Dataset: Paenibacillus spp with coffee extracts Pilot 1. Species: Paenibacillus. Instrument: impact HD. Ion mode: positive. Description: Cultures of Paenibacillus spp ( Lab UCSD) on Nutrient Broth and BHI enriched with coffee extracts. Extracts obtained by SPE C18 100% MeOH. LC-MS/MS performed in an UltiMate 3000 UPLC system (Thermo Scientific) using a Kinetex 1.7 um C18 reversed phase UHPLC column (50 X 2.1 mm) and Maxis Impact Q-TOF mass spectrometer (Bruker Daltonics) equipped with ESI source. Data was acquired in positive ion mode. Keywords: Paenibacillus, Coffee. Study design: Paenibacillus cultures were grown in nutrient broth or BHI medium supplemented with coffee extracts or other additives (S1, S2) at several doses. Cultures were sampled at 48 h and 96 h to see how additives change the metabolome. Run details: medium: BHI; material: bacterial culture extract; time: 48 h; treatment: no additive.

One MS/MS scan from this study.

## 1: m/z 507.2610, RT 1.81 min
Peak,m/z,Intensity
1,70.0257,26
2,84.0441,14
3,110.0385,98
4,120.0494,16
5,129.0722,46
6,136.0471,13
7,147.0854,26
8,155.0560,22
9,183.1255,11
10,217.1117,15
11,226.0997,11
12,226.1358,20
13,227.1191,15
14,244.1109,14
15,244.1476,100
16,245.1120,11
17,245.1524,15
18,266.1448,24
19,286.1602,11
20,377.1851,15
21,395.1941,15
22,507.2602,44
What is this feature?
By mass alone: 84.0441 C4H6NO+. No confident formula. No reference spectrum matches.
